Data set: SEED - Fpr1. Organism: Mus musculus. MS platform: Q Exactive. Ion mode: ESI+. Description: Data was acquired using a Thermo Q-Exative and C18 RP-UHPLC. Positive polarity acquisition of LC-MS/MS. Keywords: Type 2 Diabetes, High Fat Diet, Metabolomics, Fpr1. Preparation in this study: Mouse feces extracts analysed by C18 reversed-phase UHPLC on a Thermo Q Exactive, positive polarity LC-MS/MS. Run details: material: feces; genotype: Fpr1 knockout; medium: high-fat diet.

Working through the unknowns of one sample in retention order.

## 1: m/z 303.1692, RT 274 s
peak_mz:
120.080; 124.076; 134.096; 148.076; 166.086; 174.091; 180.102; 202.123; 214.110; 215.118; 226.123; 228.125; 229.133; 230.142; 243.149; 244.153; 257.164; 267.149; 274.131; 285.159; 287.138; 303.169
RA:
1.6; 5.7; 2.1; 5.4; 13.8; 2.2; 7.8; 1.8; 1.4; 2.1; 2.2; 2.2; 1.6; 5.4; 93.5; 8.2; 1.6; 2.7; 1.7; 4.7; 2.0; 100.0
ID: Tentatively CCC1=C(C)C(=O)NC1=Cc1[nH]c(C)c(CCC(=O)O)c1C or a related isomer (C17H22N2O3, [M+H]+). Class: Tetrapyrroles and derivatives. Estimated probability 0.52.
Peaks:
- 303.169: precursor
- 285.159: C17H21N2O2+ (H2O lost)
- 243.149: C15H19N2O+ (C2H4O2 lost)
- 180.102: C10H14NO2+ (C7H9NO lost)
- 166.086: C9H12NO2+ (C8H11NO lost)
- 148.076: C9H10NO+ (C8H13NO2 lost)
- 124.076: C7H10NO+ (C10H13NO2 lost)
Chance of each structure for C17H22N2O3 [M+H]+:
- CCC1=C(C)C(=O)NC1=Cc1[nH]c(C)c(CCC(=O)O)c1C (29%)
- CCC1=C(CC)C(=Cc2[nH]cc(CCC(=O)O)c2C)NC1=O (5%)
- CCC1=C(C)C(=O)NC1=Cc1cc(C)c(CCCC(=O)O)[nH]1 (4%)
- other (62%)

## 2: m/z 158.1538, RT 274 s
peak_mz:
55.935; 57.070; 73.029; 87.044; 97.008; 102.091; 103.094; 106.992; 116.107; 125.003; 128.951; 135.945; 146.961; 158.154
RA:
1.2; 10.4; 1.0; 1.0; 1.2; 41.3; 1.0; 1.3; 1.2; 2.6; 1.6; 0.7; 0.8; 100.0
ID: Ion formula C9H20NO+; adduct and structure open. This scan alone may not settle the call. Estimated probability 0.98.
Peaks:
- 158.154: precursor
- 102.091: C5H12NO+ (C4H8 lost)
- 57.070: C4H9+ (C5H11NO lost)

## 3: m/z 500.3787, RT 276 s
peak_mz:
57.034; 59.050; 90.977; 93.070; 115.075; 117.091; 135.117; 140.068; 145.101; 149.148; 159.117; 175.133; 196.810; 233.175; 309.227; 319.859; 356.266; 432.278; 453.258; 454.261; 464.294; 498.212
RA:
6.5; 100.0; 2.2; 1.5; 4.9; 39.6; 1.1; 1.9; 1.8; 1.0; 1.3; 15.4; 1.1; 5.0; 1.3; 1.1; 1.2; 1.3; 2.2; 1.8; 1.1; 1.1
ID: [M+NH4]+ of C24H50O9, probably PPG (8), CC(O)COC(C)COC(C)COC(C)COC(C)COC(C)COC(C)COC(C)CO. Class: Organooxygen compounds. Estimated probability 0.72.
Peaks:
- 233.175: C12H25O4+
- 175.133: C9H19O3+
- 117.091: C6H13O2+
- 115.075: C6H11O2+
- 59.050: C3H7O+
- 57.034: C3H5O+
Chance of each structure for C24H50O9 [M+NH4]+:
- PPG (8), CC(O)COC(C)COC(C)COC(C)COC(C)COC(C)COC(C)COC(C)CO (72%)
- CC(O)COC(C)COC(C)COC(C)COCC(C)OCC(C)OCC(C)OCC(C)O (6%)
- other (22%)

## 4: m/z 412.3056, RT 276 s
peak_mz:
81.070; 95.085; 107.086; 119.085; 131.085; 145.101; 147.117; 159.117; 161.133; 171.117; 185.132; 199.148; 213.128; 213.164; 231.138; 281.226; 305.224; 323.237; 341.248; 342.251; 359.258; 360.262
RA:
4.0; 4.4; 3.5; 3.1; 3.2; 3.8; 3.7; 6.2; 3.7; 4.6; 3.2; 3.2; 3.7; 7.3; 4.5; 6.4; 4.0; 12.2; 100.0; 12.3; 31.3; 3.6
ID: [M+NH4]+ of C23H38O5; best candidate, uncertain: Norcholic acid, CC(CC(=O)O)C1CCC2C3C(O)CC4CC(O)CCC4(C)C3CC(O)C12C. Class: Steroids and steroid derivatives. Estimated probability 0.53.
Peaks:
- 359.258: C23H35O3+ (2 H2O + NH3 lost)
- 341.248: C23H33O2+ (H9NO3 lost)
- 323.237: C23H31O+ (H11NO4 lost)
- 281.226: C21H29+ (C2H13NO5 lost)
- 213.164: C16H21+ (C7H21NO5 lost)
- 171.117: C13H15+
- 159.117: C12H15+
- 95.085: C7H11+
- 81.070: C6H9+
Chance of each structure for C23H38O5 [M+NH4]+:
- Norcholic acid, CC(CC(=O)O)C1CCC2C3C(O)CC4CC(O)CCC4(C)C3CC(O)C12C (53%)
- CC(CCC(=O)O)C1CCC2C1C(O)CC1C2C(O)CC2CC(O)CCC21C (8%)
- CC(CCC(=O)O)C1CCC2C3C(O)CC4CC(O)CCC4C3CC(O)C12C (5%)
- Noravicholic acid, CC(CC(=O)O)C1C(O)CC2C3C(O)CC4CC(O)CCC4(C)C3CCC21C (4%)
- CC(CCC(=O)O)C1C(O)CC2C1CCC1C2C(O)CC2CC(O)CCC21C (4%)
- other (26%)

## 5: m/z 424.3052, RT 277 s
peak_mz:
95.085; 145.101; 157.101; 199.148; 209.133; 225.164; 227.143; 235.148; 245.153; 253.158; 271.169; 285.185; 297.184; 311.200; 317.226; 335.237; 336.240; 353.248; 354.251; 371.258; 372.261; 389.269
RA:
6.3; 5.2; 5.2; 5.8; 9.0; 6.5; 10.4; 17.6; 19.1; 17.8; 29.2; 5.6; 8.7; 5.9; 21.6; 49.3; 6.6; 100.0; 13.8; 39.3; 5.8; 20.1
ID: [M+NH4]+ of C24H38O5; best candidate, uncertain: 7-Ketodeoxycholic acid, CC(CCC(=O)O)C1CCC2C3C(=O)CC4CC(O)CCC4(C)C3CC(O)C12C. Class: Steroids and steroid derivatives. Estimated probability 0.67.
Peaks:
- 389.269: C24H37O4+ (H2O + NH3 lost)
- 371.258: C24H35O3+ (2 H2O + NH3 lost)
- 353.248: C24H33O2+ (H9NO3 lost)
- 335.237: C24H31O+ (H11NO4 lost)
- 311.200: C21H27O2+ (C3H15NO3 lost)
- 227.143: C16H19O+ (C8H23NO4 lost)
- 225.164: C17H21+ (C7H21NO5 lost)
- 209.133: C16H17+
- 199.148: C15H19+
- 157.101: C12H13+
- 145.101: C11H13+
- 95.085: C7H11+
Chance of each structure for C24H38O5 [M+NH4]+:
- 7-Ketodeoxycholic acid, CC(CCC(=O)O)C1CCC2C3C(=O)CC4CC(O)CCC4(C)C3CC(O)C12C (67%)
- other (33%)

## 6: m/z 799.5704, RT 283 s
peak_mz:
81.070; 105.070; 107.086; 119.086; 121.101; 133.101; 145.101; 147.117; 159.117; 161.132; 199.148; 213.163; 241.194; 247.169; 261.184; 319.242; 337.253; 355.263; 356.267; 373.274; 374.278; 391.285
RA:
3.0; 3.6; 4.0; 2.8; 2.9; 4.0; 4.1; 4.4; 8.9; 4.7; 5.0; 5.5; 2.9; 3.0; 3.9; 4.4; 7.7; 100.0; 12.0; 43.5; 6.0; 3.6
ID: Tentative composition C48H79O9+. Another ion of the same compound would help confirm this. Estimated probability 0.79.
Peaks:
- 373.274: C24H37O3+
- 355.263: C24H35O2+
- 337.253: C24H33O+
- 319.242: C24H31+
- 213.163: C16H21+
- 199.148: C15H19+
- 161.132: C12H17+
- 159.117: C12H15+
- 147.117: C11H15+
- 145.101: C11H13+

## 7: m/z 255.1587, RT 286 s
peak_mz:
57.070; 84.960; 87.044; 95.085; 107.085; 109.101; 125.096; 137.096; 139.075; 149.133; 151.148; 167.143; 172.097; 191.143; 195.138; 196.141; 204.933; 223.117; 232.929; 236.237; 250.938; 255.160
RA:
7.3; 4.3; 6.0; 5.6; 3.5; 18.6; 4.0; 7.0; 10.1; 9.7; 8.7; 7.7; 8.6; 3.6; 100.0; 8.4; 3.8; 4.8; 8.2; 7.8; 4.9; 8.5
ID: Ion C14H23O4+, likely [M+H]+ of C14H22O4; structure open. Estimated probability 0.88.
Peaks:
- 255.160: precursor
- 195.138: C12H19O2+ (C2H4O2 lost)
- 167.143: C11H19O+ (C3H4O3 lost)
- 151.148: C11H19+ (C3H4O4 lost)
- 149.133: C11H17+ (C3H6O4 lost)
- 139.075: C8H11O2+ (C6H12O2 lost)
- 137.096: C9H13O+ (C5H10O3 lost)
- 125.096: C8H13O+ (C6H10O3 lost)
- 109.101: C8H13+ (C6H10O4 lost)
- 95.085: C7H11+ (C7H12O4 lost)
- 87.044: C4H7O2+ (C10H16O2 lost)
- 57.070: C4H9+ (C10H14O4 lost)

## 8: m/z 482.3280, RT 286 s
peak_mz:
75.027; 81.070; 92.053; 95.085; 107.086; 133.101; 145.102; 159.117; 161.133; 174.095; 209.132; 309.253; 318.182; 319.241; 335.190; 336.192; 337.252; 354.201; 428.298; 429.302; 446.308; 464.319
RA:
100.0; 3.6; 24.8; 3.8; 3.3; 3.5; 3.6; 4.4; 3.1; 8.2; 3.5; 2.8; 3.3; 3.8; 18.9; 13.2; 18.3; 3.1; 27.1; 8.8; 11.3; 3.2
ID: Ion C27H48NO4S+, likely [M+H]+ of C27H47NO4S; structure open. Class: Steroids and steroid derivatives. Estimated probability 0.89.
Peaks:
- 446.308: C27H44NO2S+ (2 H2O lost)
- 428.298: C27H42NOS+ (3 H2O lost)
- 337.252: C24H33O+ (C3H15NO3S lost)
- 174.095: C8H16NOS+
- 159.117: C12H15+
- 92.053: C3H10NS+
- 75.027: C3H7S+
Chance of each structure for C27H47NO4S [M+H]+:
- CSCCNC(=O)CCC(C)C1CCC2C3C(O)C(O)C4CC(O)CCC4(C)C3CCC12C (45%)
- CSCCNC(=O)CCC(C)C1CCC2C3C(O)CC4CC(O)CCC4(C)C3CC(O)C12C (21%)
- other (34%)

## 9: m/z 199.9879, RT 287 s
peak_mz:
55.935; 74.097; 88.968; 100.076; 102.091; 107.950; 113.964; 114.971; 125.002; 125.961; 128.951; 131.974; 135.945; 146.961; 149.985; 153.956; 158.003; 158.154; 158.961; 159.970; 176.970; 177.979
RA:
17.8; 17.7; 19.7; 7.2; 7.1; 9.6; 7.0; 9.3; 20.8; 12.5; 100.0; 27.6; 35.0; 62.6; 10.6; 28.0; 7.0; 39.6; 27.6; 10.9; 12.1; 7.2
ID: Likely inorganic or metal-containing ion. Estimated probability 0.80.

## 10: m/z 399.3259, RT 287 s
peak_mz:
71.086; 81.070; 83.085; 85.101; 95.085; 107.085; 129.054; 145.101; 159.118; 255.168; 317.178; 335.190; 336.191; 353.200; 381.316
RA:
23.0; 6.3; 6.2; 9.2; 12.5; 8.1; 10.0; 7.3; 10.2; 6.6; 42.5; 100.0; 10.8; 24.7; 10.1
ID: Tentative composition C27H43O2+. Much of the strong signal is not assigned to this ion.

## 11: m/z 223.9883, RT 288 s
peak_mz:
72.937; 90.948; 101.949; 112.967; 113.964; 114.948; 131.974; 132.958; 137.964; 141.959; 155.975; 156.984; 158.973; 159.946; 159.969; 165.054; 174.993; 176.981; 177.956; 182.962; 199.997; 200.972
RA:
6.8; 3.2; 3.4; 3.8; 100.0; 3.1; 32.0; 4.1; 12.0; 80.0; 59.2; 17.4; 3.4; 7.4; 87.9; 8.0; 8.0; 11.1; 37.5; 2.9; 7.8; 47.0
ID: Likely inorganic or metal-containing ion. Estimated probability 0.80.

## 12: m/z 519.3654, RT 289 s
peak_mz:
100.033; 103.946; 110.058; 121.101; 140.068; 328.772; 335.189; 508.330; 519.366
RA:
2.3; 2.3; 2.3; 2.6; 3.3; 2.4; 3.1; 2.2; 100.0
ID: Ion formula C29H52NaO6+; adduct and structure open. This scan alone may not settle the call.

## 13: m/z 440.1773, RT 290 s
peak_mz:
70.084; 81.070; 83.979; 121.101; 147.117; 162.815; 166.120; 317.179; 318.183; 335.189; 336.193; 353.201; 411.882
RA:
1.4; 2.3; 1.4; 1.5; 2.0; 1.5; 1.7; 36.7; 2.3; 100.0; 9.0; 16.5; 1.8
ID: Tentative formulas, best first: C20H31N3O4PS+, score 0.10. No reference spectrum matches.

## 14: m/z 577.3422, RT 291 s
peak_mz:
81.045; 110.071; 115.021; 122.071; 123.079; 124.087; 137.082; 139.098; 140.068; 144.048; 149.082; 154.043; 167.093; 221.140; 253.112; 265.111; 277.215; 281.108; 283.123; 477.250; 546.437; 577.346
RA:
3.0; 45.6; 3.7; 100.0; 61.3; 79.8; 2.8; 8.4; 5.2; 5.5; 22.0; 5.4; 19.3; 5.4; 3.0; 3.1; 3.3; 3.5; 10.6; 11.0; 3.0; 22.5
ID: Small ions: 149.082 C7H9N4+, 124.087 C6H10N3+, 122.071 C6H8N3+, 110.071 C5H8N3+. Formula: undetermined. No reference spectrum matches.

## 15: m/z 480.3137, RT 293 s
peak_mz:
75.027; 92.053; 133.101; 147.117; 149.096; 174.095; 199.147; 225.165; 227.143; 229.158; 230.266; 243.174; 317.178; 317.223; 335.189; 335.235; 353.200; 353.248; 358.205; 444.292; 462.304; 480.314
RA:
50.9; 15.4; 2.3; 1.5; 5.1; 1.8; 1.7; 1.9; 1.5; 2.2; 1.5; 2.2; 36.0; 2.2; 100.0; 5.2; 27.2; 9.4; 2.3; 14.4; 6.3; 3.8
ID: Ion formula C27H46NO4S+; adduct and structure open. This scan alone may not settle the call.
